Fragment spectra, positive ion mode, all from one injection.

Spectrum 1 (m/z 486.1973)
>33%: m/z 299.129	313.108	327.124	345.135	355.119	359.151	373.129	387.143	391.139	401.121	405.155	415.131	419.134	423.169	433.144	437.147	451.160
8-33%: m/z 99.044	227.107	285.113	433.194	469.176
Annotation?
Ion formula C22H32NO11+; adduct and structure open. A better scan would help confirm this. (p = 0.98). Eluted at 5.0 min.
Peaks: 99.044 C5H7O2+; 227.107 C15H15O2+; 355.119 C20H19O6+; 373.129 C20H21O7+; 387.143 C21H23O7+; 391.139 C20H23O8+; 405.155 C21H25O8+; 419.134 C21H23O9+; 433.194 C19H31NO10+•; 451.160 C22H27O10+

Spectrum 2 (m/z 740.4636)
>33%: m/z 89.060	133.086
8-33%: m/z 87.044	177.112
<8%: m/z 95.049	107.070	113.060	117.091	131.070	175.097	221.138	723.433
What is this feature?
Likely HO-PEG16-OH, OCCOCCOCCOCCOCCOCCOCCOCCOCCOCCOCCOCCOCCOCCOCCOCCO (C32H66O17, [M+NH4]+). Class: Organooxygen compounds. (p = 0.84). Eluted at 5.1 min.
Peaks: 87.044 C4H7O2+; 89.060 C4H9O2+ (piece *CCOCCO); 131.070 C6H11O3+; 133.086 C6H13O3+ (piece *CCOCCOCCO); 177.112 C8H17O4+ (piece *CCOCCOCCOCCO)
Possible structures for C32H66O17 [M+NH4]+ (probability): HO-PEG16-OH, OCCOCCOCCOCCOCCOCCOCCOCCOCCOCCOCCOCCOCCOCCOCCOCCO (0.84); other (0.16)

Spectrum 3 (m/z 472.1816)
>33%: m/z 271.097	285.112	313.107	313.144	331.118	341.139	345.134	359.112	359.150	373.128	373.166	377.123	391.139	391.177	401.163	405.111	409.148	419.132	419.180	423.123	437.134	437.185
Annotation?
Ion formula C21H30NO11+; adduct and structure open. Eluted at 5.1 min.

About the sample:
Source given for the study: environmental samples
Mass spectrometer: Q Exactive
Study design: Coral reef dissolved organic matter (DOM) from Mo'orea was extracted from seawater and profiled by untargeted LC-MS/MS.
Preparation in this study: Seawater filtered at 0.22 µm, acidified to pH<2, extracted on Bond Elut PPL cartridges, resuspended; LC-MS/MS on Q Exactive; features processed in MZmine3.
Method: Q Exactive LC-MS/MS, PPL extract
Setting: coral reef, Mo'orea
Material: seawater DOM (PPL extract)
Study: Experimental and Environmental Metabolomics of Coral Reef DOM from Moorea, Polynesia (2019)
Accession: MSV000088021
